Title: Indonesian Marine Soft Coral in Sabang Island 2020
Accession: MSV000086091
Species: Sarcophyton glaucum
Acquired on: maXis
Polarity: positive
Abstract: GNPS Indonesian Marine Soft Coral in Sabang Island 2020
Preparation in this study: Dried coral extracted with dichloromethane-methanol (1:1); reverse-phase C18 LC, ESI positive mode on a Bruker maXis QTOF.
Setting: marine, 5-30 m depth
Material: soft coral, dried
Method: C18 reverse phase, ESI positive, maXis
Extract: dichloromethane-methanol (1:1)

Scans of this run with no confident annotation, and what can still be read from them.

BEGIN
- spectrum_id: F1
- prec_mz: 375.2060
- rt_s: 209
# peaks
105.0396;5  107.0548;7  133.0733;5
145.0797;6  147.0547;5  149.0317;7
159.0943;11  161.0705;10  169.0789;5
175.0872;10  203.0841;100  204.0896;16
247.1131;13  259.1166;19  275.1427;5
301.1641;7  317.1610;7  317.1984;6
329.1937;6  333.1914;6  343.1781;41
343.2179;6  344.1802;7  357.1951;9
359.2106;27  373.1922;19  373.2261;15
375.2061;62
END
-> Mass differences fit CH4O to 343.1781. Low-mass fragments fit 161.0705 C9H9N2O+.

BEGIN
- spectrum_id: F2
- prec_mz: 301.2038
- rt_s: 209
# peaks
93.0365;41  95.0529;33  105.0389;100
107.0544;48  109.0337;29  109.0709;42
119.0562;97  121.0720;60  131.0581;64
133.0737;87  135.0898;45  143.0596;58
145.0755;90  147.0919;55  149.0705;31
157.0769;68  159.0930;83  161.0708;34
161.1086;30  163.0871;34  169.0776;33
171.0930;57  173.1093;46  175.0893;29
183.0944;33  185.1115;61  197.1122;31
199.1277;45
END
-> Low-mass fragments fit 149.0705 C8H9N2O+.

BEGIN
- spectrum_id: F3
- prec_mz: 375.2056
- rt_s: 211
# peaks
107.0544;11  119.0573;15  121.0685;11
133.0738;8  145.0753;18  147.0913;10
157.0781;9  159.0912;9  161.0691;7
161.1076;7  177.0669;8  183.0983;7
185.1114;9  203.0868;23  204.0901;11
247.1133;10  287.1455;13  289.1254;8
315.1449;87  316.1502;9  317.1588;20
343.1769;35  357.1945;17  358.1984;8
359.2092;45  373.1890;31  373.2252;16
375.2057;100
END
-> Mass differences fit H2O to 357.1945.

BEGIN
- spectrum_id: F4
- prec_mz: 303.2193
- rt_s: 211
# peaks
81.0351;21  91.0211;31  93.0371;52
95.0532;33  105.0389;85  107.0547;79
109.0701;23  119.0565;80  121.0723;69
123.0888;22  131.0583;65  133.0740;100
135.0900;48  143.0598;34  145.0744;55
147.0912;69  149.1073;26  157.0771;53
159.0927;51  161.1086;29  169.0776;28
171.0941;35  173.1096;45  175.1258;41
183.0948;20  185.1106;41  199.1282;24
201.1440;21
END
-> Low-mass fragments fit 149.1073 C9H13N2+.

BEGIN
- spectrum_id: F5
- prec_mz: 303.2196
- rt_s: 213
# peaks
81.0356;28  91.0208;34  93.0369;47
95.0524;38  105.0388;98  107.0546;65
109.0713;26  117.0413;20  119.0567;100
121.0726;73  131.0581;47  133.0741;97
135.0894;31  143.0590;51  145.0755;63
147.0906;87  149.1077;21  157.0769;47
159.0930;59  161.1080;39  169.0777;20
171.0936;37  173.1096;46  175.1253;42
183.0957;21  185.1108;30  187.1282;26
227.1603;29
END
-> Low-mass fragments fit 149.1077 C9H13N2+.

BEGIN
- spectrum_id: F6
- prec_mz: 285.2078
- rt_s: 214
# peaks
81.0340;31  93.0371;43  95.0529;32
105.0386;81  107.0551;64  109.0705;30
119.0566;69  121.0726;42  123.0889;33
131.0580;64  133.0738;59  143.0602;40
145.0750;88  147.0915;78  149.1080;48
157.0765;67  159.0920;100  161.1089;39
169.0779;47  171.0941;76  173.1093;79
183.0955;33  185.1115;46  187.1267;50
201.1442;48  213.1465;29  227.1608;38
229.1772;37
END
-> Low-mass fragments fit 157.0765 C10H9N2+, 143.0602 C9H7N2+, 81.0340 C5H5O+.

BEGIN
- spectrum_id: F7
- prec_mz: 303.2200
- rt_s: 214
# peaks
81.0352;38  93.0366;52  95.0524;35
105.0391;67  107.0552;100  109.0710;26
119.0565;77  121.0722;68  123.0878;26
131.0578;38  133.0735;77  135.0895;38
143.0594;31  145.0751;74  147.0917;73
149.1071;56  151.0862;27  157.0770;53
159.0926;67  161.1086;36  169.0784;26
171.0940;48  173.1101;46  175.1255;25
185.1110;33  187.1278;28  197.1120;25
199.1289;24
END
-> Unknown.

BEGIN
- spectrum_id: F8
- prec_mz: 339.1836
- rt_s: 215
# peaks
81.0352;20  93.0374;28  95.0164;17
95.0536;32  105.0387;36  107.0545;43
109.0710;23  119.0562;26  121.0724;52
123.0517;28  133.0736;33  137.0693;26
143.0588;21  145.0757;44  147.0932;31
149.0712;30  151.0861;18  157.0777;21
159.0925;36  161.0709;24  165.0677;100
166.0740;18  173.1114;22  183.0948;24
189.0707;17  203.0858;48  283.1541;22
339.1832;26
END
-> Low-mass fragments fit 145.0757 C9H9N2+.

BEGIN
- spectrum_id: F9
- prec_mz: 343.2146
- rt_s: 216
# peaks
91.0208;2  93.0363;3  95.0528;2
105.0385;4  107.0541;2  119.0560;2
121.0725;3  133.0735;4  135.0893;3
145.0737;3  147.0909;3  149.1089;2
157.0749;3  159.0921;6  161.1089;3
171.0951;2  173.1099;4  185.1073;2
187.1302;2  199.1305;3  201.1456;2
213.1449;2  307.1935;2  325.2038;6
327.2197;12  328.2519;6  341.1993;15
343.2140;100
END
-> Mass differences fit H2O to 325.2038, 2 H2O to 307.1935.

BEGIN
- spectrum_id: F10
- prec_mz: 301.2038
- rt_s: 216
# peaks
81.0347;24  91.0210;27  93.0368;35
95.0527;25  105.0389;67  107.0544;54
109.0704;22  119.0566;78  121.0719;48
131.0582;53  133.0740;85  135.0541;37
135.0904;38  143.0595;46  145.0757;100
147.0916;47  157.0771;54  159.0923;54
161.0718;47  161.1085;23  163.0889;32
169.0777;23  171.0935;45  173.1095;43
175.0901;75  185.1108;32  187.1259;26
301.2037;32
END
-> Low-mass fragments fit 145.0757 C9H9N2+.

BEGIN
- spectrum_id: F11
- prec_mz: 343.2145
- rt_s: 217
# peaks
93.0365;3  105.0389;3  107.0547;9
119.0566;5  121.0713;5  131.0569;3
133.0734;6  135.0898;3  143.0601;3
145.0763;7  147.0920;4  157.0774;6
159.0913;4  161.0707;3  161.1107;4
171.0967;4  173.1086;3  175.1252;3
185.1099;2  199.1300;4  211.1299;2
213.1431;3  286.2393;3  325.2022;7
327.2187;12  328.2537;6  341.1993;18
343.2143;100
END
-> Mass differences fit H2O to 325.2022. Low-mass fragments fit 145.0763 C9H9N2+, 143.0601 C9H7N2+.

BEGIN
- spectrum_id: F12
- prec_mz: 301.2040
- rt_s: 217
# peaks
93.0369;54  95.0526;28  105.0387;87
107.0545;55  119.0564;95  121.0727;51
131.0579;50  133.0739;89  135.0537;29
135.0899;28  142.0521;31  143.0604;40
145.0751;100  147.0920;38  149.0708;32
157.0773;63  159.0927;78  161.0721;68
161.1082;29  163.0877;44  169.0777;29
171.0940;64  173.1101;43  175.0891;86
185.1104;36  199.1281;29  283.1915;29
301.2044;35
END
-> Low-mass fragments fit 143.0604 C9H7N2+.

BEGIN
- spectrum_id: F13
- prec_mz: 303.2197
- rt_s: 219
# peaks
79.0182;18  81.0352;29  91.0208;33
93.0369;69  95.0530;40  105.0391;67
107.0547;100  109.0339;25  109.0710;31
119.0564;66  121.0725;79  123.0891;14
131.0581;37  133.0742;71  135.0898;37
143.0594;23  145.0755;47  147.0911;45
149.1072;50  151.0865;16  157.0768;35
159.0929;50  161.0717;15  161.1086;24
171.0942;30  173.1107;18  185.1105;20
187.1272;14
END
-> Low-mass fragments fit 151.0865 C8H11N2O+, 149.1072 C9H13N2+, 79.0182 C5H3O+.

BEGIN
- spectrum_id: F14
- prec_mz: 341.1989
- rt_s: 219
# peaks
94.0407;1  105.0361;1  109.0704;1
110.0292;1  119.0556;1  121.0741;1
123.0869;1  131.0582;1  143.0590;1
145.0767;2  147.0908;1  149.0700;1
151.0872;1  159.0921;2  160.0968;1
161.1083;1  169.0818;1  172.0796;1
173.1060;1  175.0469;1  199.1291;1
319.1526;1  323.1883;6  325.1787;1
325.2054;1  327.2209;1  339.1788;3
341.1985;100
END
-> Mass differences fit H2O to 323.1883. Low-mass fragments fit 151.0872 C8H11N2O+.

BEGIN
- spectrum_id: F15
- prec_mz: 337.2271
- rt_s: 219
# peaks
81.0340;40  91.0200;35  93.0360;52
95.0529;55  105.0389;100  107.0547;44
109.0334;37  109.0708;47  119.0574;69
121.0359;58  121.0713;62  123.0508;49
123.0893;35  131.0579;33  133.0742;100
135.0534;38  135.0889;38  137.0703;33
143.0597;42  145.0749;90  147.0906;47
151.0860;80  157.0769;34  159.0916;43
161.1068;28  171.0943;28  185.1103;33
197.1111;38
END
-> Low-mass fragments fit 81.0340 C5H5O+.

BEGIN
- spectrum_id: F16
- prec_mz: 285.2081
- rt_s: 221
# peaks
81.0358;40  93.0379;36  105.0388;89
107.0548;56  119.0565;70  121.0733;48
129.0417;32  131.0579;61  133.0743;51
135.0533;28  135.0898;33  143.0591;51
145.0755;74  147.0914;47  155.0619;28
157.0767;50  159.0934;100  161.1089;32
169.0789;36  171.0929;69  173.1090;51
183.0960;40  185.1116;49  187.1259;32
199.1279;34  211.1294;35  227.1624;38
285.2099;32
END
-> Low-mass fragments fit 145.0755 C9H9N2+.

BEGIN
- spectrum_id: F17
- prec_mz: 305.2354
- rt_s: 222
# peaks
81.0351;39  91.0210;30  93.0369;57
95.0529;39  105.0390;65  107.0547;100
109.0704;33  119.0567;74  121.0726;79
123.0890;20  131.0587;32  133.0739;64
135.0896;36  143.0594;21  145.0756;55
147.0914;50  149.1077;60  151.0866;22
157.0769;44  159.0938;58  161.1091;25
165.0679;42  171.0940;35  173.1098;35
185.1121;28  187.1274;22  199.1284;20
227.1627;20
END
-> Low-mass fragments fit 151.0866 C8H11N2O+, 149.1077 C9H13N2+.

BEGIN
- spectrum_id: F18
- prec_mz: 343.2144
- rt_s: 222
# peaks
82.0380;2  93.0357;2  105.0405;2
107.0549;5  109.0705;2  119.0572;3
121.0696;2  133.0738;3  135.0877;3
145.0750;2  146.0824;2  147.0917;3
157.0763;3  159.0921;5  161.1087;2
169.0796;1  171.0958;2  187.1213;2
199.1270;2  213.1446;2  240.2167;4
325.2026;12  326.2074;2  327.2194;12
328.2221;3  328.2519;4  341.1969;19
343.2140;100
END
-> Mass differences fit H2O to 325.2026. Low-mass fragments fit 157.0763 C10H9N2+.

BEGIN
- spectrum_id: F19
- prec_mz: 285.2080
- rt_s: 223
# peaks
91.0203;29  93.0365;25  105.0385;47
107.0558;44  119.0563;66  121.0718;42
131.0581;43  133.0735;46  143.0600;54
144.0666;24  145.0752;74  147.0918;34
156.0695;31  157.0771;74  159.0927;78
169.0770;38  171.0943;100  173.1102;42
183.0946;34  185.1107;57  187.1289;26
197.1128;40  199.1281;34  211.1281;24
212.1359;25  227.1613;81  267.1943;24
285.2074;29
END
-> Low-mass fragments fit 143.0600 C9H7N2+.
